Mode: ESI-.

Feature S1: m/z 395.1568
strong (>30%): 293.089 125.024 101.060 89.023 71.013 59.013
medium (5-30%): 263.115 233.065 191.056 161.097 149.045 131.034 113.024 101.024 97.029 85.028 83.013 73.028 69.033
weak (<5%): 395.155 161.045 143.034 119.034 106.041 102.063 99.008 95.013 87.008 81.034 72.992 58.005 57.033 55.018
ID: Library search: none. Formula candidates: C17H23N4O7- (95% of fragment height). Mass differences fit C5H8O4 to 263.115. Collision energy 27.5.

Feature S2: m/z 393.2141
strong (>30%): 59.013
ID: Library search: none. Formula candidates: C19H29N4O5- (71% of fragment height). Collision energy 27.5.

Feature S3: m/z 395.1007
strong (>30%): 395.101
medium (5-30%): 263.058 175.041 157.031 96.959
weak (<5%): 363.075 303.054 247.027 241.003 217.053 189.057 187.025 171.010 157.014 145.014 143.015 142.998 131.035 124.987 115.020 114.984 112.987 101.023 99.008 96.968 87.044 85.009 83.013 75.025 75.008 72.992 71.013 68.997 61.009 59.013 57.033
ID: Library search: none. Formula: undetermined. Mass differences fit CH4O to 363.075, C5H8O4 to 263.058. Collision energy 27.5.

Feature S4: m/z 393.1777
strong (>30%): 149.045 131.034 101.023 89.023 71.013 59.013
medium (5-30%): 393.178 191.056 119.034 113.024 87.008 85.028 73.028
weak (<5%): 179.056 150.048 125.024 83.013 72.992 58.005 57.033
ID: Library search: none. Formula candidates: C18H25N4O6- (96% of fragment height). Collision energy 27.5.

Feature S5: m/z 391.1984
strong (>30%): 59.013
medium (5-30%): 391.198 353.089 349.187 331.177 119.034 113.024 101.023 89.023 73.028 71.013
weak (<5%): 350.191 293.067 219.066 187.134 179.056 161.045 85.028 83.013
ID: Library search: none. Formula candidates: C19H27N4O5- (87% of fragment height). Mass differences fit C2H2O to 349.187. Collision energy 27.5.

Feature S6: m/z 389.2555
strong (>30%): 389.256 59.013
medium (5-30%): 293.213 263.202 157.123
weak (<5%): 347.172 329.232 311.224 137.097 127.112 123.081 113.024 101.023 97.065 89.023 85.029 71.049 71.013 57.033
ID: Ion formula probably C20H37O7-. Collision energy 27.5.

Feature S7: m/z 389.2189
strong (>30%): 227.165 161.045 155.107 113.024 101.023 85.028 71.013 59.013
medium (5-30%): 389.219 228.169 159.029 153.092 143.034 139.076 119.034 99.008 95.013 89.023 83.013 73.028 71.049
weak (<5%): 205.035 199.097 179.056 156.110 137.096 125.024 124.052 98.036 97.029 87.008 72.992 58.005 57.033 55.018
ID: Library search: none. Formula candidates: C20H29N4O4- (97% of fragment height). Collision energy 27.5.

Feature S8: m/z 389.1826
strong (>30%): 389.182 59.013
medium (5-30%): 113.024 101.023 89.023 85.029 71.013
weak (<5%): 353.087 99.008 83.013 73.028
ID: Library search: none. Formula candidates: C19H25N4O5- (93% of fragment height). Collision energy 27.5.

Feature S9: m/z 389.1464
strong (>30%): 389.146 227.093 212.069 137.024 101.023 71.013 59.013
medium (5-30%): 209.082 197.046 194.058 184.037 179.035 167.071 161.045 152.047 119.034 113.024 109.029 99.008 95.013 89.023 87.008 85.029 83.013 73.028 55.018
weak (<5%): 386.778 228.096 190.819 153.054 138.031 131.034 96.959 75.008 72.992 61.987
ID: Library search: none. Formula candidates: C18H21N4O6- (97% of fragment height). Collision energy 27.5.

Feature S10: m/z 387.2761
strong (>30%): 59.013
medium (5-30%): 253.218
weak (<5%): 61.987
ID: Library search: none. Formula candidates: C22H35N4O2- (76% of fragment height). Collision energy 27.5.

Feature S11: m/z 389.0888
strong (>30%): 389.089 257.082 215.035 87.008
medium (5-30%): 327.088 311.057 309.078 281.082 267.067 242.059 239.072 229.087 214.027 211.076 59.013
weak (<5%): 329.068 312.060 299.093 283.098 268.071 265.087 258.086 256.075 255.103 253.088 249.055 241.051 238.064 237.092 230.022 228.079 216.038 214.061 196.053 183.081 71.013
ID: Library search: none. Formula candidates: C20H13N4O5- (97% of fragment height). The first would be C20H14N4O5 as [M-H]-. Assuming C20H13N4O5-: fragment formulas: 327.088 C19H11N4O2-, 299.093 C18H11N4O-, 267.067 C16H11O4-, 265.087 C17H13O3-, 241.051 C14H9O4-, 215.035 C12H7O4-. Collision energy 27.5.

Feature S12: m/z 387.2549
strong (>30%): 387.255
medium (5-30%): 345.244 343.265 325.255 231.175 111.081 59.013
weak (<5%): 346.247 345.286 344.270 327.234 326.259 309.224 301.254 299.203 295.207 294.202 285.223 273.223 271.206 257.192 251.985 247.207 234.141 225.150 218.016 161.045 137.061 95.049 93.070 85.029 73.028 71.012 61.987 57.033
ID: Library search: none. Formula: undetermined. Mass differences fit C2H2O to 345.244, CO2 to 343.265. Collision energy 27.5.

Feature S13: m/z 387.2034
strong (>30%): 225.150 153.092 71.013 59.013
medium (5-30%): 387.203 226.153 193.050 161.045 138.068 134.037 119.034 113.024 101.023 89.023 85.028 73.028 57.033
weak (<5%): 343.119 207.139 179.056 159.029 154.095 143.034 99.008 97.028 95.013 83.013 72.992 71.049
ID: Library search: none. Formula candidates: C20H27N4O4- (94% of fragment height). The first would be C20H28N4O4 as [M-H]-. Assuming C20H27N4O4-: peaks explained: 225.150 C13H21O3-, 207.139 C13H19O2-, 193.050 C10H9O4-, 153.092 C9H13O2-, 138.068 C6H8N3O-, 134.037 C6H4N3O-. Collision energy 27.5.

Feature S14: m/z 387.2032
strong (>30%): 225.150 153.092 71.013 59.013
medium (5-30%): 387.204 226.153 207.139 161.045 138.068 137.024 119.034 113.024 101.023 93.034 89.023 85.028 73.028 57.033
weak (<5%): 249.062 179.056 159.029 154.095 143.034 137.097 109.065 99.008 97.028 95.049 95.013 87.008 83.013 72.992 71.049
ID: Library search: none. Formula candidates: C20H27N4O4- (97% of fragment height). Collision energy 27.5.

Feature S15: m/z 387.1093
strong (>30%): 387.109 [C20H19O8- (precursor)]
medium (5-30%): 325.109 [C19H17O5-] 310.085 [C18H14O5-•] 295.062 [C17H11O5-] 281.082 [C17H13O4-] 267.066 [C16H11O4-] 193.050 [C10H9O4-] 173.060 [C11H9O2-] 159.045 [C10H7O2-] 158.037 [C10H6O2-•] 146.037 [C9H6O2-•] 134.037 [C8H6O2-•] 123.044 96.992 59.013
weak (<5%): 369.098 [C20H17O7-] 354.076 309.078 [C18H13O5-] 284.107 283.097 282.089 [C17H14O4-•] 268.073 266.059 [C16H10O4-•] 183.139 178.026 175.040 [C10H7O3-] 163.040 [C9H7O3-] 161.060 [C10H9O2-] 149.060 [C9H9O2-] 148.052 147.045 [C9H7O2-] 145.029 [C9H5O2-] 117.034 109.029 91.018 71.013
ID: [M-H]- of C20H20O8; a weak lead is COc1cc(C2C(C(=O)O)C(c3ccc(O)c(OC)c3)C2C(=O)O)ccc1O or something close to it. Collision energy 27.5.
Candidates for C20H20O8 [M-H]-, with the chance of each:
COc1cc(C2C(C(=O)O)C(c3ccc(O)c(OC)c3)C2C(=O)O)ccc1O (0.22)
COc1cc(C2C(C(=O)O)C(C(=O)O)C2c2ccc(O)c(OC)c2)ccc1O (0.18)
something else (0.60)

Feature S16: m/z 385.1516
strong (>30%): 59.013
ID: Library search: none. Formula candidates: C19H21N4O5- (94% of fragment height). The first would be C19H22N4O5 as [M-H]-. Collision energy 27.5.

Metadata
Species named by the depositors: Lespedeza thunbergii subsp. Formosa
Acquired on: Q Exactive
Data set: Reference metabolome of Lespedeza thunbergii subsp. Formosa, several tissues, redundant spectra removed
